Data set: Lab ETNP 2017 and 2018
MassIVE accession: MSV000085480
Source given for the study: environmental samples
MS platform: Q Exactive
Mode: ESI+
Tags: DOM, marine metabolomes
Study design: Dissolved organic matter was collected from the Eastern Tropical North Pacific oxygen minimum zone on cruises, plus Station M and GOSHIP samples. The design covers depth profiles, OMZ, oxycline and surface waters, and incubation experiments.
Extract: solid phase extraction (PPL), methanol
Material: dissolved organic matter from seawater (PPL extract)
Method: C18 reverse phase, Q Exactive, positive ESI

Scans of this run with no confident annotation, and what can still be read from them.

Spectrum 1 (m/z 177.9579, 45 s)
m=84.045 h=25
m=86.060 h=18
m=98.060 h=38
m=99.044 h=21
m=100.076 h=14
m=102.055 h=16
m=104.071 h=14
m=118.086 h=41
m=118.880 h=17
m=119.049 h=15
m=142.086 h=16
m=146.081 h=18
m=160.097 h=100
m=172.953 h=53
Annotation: No confident formula. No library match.

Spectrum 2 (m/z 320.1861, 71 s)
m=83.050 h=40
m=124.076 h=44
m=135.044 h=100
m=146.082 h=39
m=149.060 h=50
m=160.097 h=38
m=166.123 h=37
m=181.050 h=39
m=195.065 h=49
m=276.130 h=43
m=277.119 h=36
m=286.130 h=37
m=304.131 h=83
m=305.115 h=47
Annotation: C18H26NO4+; most likely C18H25NO4 as [M+H]+. No structure assigned.
Fragment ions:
  83.050 C5H7O+
  124.076 C7H10NO+
  135.044 C8H7O2+
  146.082 C6H12NO3+
  149.060 C9H9O2+
  160.097 C7H14NO3+
  166.123 C10H16NO+
  181.050 C9H9O4+
  195.065 C10H11O4+

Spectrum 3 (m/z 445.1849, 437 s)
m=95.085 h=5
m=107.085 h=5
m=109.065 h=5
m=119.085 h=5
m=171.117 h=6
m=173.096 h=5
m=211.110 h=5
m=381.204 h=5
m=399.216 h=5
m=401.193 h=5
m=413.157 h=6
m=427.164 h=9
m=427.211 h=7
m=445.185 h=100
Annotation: Best ion formula, uncertain: C22H30NaO8+. This ion alone may not settle the call.
Fragment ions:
  95.085 C7H11+
  107.085 C8H11+
  109.065 C7H9O+
  119.085 C9H11+
  171.117 C13H15+
  173.096 C12H13O+
  211.110 C13H16NaO+
  413.157 C21H26NaO7+ (loss of CH4O)
  445.185 C22H30NaO8+ precursor

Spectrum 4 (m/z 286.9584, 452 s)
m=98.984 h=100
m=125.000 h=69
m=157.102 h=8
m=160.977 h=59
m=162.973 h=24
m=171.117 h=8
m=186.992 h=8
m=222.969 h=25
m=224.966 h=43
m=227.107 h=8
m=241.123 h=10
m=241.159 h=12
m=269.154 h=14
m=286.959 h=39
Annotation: No confident formula. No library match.

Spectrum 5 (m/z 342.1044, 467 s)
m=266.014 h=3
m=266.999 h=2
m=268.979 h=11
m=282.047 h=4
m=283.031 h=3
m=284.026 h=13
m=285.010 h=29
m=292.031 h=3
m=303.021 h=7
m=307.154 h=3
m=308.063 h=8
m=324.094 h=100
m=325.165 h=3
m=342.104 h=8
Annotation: Losses from the precursor: H2O to 324.094. Candidate ion formulas, none certain: C21H13FN3O+ (score 0.53, explains 42%); C12H24NO6S2+ (score 0.13, explains 42%). The first would be C21H12FN3O as [M+H]+. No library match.

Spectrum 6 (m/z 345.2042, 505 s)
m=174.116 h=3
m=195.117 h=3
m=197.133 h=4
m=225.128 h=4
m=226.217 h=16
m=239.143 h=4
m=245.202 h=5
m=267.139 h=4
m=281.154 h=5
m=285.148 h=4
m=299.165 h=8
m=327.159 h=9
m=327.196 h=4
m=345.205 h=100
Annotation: No confident formula. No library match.

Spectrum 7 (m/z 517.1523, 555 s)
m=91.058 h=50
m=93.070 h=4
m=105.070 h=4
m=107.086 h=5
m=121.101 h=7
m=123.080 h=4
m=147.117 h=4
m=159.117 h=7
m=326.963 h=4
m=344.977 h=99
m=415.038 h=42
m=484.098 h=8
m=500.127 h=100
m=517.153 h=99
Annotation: Losses from the precursor: NH3 to 500.127. Fragments with one fitting formula: 159.117 C12H15+, 121.101 C9H13+, 107.086 C8H11+. No confident formula. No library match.

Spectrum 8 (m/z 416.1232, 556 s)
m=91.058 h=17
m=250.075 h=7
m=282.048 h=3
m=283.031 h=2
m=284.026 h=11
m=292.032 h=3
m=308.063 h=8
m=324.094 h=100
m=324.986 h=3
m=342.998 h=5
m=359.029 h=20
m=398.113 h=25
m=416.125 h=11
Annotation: Losses from the precursor: H2O to 398.113. Candidate ion formulas, none certain: C18H27ClN3O2S2+ (score 0.09, explains 73%). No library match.

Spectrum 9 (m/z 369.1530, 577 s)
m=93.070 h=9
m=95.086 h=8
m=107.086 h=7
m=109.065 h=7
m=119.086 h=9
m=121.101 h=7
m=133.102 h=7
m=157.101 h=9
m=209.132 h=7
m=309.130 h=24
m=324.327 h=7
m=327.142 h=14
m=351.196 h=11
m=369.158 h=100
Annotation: Losses from the precursor: C2H2O to 327.142. Fragments with one fitting formula: 157.101 C12H13+, 133.102 C10H13+, 121.101 C9H13+, 119.086 C9H11+, 109.065 C7H9O+, 107.086 C8H11+, 95.086 C7H11+, 93.070 C7H9+. No confident formula. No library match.

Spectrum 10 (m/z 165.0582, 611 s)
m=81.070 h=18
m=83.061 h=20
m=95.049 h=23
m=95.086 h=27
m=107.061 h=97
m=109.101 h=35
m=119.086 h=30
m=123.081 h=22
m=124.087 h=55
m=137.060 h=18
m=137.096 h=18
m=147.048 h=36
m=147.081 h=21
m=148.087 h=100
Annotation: Best ion formula, uncertain: C6H13O3S+. Some main peaks are unassigned, so the spectrum may be mixed.

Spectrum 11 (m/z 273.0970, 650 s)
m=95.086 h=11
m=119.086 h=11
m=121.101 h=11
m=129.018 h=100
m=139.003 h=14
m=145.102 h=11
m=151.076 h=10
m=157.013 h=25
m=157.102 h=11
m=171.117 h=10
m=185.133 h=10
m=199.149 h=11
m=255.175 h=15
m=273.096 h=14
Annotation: Best ion formula, uncertain: C12H17O7+.
Fragment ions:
  95.086 C7H11+
  119.086 C9H11+
  121.101 C9H13+
  129.018 C5H5O4+
  151.076 C9H11O2+
  157.013 C6H5O5+
  273.096 C12H17O7+ precursor

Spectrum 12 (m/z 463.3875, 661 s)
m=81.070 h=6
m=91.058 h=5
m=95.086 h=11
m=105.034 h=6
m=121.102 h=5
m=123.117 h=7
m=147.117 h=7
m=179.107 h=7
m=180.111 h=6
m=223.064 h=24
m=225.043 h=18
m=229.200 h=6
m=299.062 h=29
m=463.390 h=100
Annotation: Fragments with one fitting formula: 147.117 C11H15+, 123.117 C9H15+, 121.102 C9H13+, 95.086 C7H11+, 81.070 C6H9+. No confident formula. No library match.

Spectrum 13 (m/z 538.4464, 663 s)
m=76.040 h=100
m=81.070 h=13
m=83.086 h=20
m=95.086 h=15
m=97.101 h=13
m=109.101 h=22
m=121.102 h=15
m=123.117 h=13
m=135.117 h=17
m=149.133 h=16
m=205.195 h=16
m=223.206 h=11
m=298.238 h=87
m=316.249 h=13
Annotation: C32H60NO5+; most likely C32H59NO5 as [M+H]+. No structure assigned.
Chance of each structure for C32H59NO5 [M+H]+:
  CCCCCC=CCCCCCCCC(=O)OC(CCCCCCC)CCCCCCC(=O)NCC(=O)O (0.16)
  CC(C)CCCCCCCC=CCCC(=O)OC(CCCCCCCCCC(C)C)CC(=O)NCC(=O)O (in silico) (0.05)
  not listed (0.79)
Fragment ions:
  76.040 C2H6NO2+
  81.070 C6H9+
  83.086 C6H11+
  95.086 C7H11+
  97.101 C7H13+
  109.101 C8H13+
  121.102 C9H13+
  123.117 C9H15+
  135.117 C10H15+
  149.133 C11H17+
  205.195 C15H25+
  223.206 C15H27O+
  298.238 C17H32NO3+
  316.249 C17H34NO4+

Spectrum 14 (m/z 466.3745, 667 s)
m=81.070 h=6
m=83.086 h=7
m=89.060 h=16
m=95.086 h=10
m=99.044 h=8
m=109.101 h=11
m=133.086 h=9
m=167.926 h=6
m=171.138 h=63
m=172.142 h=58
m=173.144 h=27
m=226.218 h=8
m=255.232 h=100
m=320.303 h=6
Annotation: C24H52NO7+; most likely C24H48O7 as [M+NH4]+. No structure assigned. A better scan would help confirm this.
Fragment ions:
  81.070 C6H9+
  83.086 C6H11+
  95.086 C7H11+
  99.044 C5H7O2+
  109.101 C8H13+
  171.138 C10H19O2+
  255.232 C16H31O2+

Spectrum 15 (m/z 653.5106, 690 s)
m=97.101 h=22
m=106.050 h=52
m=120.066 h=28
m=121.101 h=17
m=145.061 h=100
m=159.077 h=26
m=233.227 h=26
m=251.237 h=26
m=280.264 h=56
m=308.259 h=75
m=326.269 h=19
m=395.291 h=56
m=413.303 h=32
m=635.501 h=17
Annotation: [M+H]+ of C37H68N2O7; a weak lead is CCCCCC=CCCCCCCCC(=O)OC(CCCCCCCC)CCCCCCCC(=O)NCC(=O)NC(CO)C(=O)O or something close to it.
Chance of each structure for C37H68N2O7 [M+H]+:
  CC(C)CCCCCCCC=CCCC(=O)OC(CCCCCCCCCCCC(C)C)CC(=O)NCC(=O)NC(CO)C(=O)O (0.30)
  CCCCCC=CCCCCCCCC(=O)OC(CCCCCCCC)CCCCCCCC(=O)NCC(=O)NC(CO)C(=O)O (0.08)
  not listed (0.62)
Fragment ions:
  97.101 C7H13+
  106.050 C3H8NO3+
  120.066 C4H10NO3+
  121.101 C9H13+
  145.061 C5H9N2O3+
  159.077 C6H11N2O3+
  233.227 C17H29+
  251.237 C17H31O+
  280.264 C18H34NO+
  308.259 C19H34NO2+
  326.269 C19H36NO3+
  395.291 C22H39N2O4+
  413.303 C22H41N2O5+
  635.501 C37H67N2O6+ (loss of H2O)
